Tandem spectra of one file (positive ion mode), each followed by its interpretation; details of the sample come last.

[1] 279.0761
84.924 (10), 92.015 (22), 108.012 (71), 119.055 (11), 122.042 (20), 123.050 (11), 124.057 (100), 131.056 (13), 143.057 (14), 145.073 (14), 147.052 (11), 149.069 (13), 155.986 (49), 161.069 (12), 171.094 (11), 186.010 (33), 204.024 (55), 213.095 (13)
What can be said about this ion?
Not annotated. RT = 0.5 min

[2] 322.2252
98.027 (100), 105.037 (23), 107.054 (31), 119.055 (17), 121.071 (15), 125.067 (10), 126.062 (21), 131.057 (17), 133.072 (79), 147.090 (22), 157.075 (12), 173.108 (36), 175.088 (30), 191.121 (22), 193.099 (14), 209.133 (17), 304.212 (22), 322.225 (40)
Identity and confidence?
Not annotated. RT = 0.6 min

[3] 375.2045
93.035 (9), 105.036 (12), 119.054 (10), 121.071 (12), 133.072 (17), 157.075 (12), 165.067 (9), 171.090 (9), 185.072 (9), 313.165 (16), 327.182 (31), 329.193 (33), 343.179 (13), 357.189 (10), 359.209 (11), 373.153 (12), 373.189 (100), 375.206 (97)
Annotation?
Small ions: 157.075 C10H9N2+. RT = 3.2 min

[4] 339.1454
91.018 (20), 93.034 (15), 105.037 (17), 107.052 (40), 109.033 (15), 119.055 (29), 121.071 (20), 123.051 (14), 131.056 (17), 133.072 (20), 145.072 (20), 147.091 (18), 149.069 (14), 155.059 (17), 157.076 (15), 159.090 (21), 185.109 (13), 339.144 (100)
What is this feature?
Small ions: 157.076 C10H9N2+. RT = 3.6 min

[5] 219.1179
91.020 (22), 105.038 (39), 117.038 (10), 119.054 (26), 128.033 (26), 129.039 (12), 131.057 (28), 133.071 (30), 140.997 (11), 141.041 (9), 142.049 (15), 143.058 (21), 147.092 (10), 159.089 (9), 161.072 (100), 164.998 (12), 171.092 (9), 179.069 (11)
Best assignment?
No annotation. RT = 3.7 min

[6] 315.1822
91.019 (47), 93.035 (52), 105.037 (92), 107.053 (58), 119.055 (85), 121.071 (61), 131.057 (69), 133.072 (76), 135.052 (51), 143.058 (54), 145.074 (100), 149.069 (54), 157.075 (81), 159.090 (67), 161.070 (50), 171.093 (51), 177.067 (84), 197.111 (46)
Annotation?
Unassigned. RT = 4.1 min

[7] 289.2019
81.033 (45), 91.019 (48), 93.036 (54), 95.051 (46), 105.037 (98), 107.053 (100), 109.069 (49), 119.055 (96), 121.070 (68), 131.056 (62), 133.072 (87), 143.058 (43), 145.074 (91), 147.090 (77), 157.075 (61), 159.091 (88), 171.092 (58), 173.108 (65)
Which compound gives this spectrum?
Small ions: 81.033 C5H5O+. RT = 5.0 min

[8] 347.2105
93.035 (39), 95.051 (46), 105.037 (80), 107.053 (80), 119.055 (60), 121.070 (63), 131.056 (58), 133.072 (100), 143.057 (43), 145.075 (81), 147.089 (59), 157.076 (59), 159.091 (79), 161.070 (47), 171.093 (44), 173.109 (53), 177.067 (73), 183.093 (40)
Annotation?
Small ions: 157.076 C10H9N2+. RT = 5.2 min

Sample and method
Sample origin: Sarcophyton glaucum
Instrument: maXis
Preparation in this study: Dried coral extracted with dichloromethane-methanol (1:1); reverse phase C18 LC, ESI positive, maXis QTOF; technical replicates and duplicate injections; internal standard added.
Strain: S. glaucum clade D
Material: soft coral crude extract
Latitude and longitude as deposited: 7.08 N, 134.26 E
Setting: Turtle Cove
Extract: dichloromethane-methanol (1:1)
Method: C18 reverse phase, ESI positive, maXis
Project: Sarcophyton coral samples from Palau
Tags: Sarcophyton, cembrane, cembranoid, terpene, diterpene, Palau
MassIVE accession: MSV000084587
